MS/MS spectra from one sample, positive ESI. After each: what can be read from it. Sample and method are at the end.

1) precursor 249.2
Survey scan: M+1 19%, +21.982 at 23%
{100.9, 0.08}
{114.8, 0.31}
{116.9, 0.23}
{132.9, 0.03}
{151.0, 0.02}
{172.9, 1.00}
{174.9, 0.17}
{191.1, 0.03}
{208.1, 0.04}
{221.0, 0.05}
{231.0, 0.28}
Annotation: Tentative composition C13H29O4+. This spectrum alone may not be enough to confirm it. Eluted at 71.3 min. Collision energy 35.

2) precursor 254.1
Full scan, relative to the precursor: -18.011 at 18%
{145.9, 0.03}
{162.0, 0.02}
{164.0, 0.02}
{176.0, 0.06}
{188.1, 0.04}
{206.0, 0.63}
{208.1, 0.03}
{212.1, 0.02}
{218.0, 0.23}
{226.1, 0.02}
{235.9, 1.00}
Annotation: Tentative composition C12H16NO5+. This spectrum alone may not be enough to confirm it. Eluted at 70.9 min. Collision energy 35.

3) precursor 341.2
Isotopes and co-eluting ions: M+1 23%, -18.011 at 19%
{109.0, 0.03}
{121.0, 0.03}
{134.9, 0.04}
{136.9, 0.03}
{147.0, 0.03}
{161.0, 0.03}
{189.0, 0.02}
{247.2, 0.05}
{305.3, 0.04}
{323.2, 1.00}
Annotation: Tentative composition C23H33O2+. This spectrum alone may not be enough to confirm it. Eluted at 69.5 min. Collision energy 35.

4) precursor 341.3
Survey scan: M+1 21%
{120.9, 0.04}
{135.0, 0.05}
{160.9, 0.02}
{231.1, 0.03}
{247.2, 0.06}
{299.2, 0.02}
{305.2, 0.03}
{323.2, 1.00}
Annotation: Tentative composition C23H33O2+. This spectrum alone may not be enough to confirm it. Eluted at 71.8 min. Collision energy 35.

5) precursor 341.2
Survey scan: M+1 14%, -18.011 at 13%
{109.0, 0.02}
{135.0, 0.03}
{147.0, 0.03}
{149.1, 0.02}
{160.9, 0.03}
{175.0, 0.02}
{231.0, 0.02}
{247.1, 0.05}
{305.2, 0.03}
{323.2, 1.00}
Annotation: Tentative composition C23H33O2+. This spectrum alone may not be enough to confirm it. Eluted at 71.7 min. Collision energy 35.

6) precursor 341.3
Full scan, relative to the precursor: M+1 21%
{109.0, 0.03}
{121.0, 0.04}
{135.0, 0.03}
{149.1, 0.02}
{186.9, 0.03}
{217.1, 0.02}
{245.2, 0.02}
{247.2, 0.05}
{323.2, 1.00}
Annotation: Tentative composition C23H33O2+. This spectrum alone may not be enough to confirm it. Eluted at 71.2 min. Collision energy 35.

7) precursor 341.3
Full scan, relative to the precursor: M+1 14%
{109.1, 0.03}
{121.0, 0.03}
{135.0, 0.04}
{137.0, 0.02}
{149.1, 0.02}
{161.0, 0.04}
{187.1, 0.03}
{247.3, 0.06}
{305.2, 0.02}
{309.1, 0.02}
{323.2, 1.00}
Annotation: Tentative composition C23H33O2+. This spectrum alone may not be enough to confirm it. Eluted at 70.0 min. Collision energy 35.

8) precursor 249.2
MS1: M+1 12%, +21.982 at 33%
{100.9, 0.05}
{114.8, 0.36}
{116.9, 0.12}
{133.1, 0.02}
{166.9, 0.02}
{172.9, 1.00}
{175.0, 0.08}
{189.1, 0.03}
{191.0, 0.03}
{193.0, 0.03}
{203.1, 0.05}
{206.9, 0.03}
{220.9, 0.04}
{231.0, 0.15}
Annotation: Tentative composition C13H29O4+. This spectrum alone may not be enough to confirm it. Eluted at 70.9 min. Collision energy 35.

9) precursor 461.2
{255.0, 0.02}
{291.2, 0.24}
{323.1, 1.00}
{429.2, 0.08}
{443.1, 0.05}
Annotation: Tentative composition C25H26NaO7+. This spectrum alone may not be enough to confirm it. Eluted at 70.0 min. Collision energy 35.

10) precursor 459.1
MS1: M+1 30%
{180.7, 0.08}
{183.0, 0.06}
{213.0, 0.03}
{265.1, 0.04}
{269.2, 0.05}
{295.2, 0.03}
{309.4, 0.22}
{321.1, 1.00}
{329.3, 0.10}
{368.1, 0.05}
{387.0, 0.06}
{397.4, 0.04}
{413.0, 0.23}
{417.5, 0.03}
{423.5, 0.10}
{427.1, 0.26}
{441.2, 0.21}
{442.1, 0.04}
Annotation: Tentative composition C18H28NaO12+. This spectrum alone may not be enough to confirm it. Eluted at 71.5 min. Collision energy 35.

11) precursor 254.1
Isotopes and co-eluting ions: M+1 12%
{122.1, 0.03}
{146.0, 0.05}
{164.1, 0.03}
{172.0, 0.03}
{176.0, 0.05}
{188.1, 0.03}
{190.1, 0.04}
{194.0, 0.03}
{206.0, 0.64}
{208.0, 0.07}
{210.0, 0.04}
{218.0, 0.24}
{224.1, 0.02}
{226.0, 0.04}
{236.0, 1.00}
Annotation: Tentative composition C12H16NO5+. This spectrum alone may not be enough to confirm it. Eluted at 69.7 min. Collision energy 35.

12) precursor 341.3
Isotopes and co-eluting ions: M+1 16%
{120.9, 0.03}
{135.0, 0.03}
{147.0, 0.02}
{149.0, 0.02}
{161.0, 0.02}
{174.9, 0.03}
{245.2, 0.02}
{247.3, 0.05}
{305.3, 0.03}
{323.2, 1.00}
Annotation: Tentative composition C23H33O2+. This spectrum alone may not be enough to confirm it. Eluted at 70.8 min. Collision energy 35.

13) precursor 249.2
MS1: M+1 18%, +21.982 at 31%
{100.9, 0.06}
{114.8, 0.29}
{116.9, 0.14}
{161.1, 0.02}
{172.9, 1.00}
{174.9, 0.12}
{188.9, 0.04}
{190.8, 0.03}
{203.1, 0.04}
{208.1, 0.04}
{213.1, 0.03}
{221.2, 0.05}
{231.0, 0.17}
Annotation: Tentative composition C13H29O4+. This spectrum alone may not be enough to confirm it. Eluted at 71.0 min. Collision energy 35.

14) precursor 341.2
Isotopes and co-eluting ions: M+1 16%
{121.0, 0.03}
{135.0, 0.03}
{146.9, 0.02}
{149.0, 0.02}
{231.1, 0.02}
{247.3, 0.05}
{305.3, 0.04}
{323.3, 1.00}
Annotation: Tentative composition C23H33O2+. This spectrum alone may not be enough to confirm it. Eluted at 70.7 min. Collision energy 35.

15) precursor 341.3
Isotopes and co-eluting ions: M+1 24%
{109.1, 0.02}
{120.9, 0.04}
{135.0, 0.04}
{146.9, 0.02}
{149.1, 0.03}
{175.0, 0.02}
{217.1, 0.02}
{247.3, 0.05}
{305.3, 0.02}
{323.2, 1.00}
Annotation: Tentative composition C23H33O2+. This spectrum alone may not be enough to confirm it. Eluted at 71.3 min. Collision energy 35.

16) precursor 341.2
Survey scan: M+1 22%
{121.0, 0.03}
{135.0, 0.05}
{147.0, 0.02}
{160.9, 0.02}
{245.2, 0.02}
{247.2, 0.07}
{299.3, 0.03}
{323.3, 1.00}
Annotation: Tentative composition C23H33O2+. This spectrum alone may not be enough to confirm it. Eluted at 69.9 min. Collision energy 35.

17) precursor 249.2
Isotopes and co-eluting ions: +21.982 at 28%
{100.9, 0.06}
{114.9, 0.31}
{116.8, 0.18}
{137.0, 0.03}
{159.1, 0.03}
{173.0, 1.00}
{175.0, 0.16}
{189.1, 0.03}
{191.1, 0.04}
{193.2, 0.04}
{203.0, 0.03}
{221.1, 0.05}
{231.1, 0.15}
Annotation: Tentative composition C13H29O4+. This spectrum alone may not be enough to confirm it. Eluted at 71.4 min. Collision energy 35.

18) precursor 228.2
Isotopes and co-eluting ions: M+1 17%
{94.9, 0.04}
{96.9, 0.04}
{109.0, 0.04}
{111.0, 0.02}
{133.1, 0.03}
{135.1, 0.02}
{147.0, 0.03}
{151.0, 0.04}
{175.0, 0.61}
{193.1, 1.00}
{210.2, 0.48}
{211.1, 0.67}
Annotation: Tentative composition C13H26NO2+. This spectrum alone may not be enough to confirm it. Eluted at 70.5 min. Collision energy 35.

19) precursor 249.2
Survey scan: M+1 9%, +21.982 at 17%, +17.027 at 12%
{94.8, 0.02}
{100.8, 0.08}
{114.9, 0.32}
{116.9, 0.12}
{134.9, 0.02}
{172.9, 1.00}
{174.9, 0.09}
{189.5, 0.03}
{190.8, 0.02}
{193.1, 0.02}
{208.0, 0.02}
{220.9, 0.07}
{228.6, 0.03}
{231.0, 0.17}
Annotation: Tentative composition C13H29O4+. This spectrum alone may not be enough to confirm it. Eluted at 69.8 min. Collision energy 35.

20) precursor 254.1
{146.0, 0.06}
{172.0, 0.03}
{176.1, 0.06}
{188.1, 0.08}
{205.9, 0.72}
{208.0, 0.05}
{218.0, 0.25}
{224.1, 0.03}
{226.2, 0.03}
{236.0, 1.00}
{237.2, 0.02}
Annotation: Tentative composition C12H16NO5+. This spectrum alone may not be enough to confirm it. Eluted at 71.5 min. Collision energy 35.

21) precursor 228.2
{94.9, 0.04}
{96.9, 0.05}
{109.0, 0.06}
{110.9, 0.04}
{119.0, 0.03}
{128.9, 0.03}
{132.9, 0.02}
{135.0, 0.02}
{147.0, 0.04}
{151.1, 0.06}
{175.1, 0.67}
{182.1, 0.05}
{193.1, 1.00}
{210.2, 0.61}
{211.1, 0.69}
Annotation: Tentative composition C13H26NO2+. This spectrum alone may not be enough to confirm it. Eluted at 71.1 min. Collision energy 35.

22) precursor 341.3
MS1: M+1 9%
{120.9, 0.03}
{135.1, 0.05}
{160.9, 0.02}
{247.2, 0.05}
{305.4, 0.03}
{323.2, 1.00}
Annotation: Tentative composition C23H33O2+. This spectrum alone may not be enough to confirm it. Eluted at 69.6 min. Collision energy 35.

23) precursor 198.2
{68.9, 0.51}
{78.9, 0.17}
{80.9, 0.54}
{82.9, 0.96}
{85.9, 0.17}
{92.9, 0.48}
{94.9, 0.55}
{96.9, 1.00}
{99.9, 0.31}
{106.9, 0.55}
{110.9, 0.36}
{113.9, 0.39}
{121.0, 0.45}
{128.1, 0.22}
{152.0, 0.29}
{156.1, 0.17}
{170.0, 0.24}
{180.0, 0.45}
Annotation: Tentative composition C12H24NO+. This spectrum alone may not be enough to confirm it. Eluted at 71.1 min. Collision energy 35.

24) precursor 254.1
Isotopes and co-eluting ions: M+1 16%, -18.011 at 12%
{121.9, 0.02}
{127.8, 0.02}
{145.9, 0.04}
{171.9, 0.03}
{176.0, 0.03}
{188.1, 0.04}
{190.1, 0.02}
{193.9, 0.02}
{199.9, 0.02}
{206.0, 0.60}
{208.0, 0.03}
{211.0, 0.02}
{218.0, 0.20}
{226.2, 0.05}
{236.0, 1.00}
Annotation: Tentative composition C12H16NO5+. This spectrum alone may not be enough to confirm it. Eluted at 71.6 min. Collision energy 35.

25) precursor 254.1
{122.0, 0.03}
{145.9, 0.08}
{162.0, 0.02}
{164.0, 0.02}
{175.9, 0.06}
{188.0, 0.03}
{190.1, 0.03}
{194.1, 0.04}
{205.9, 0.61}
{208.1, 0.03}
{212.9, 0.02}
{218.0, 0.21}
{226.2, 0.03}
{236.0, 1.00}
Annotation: Tentative composition C12H16NO5+. This spectrum alone may not be enough to confirm it. Eluted at 69.6 min. Collision energy 35.

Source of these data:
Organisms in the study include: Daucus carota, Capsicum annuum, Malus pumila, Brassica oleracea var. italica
Mass spectrometer: LTQ-FT (Thermo Fisher Scientific)
This injection: isolate: KDRI2022_SE62_KP004; organism: Daucus carota; tissue: root
Study: LC-MS analysis of 15 vegetables and fruits
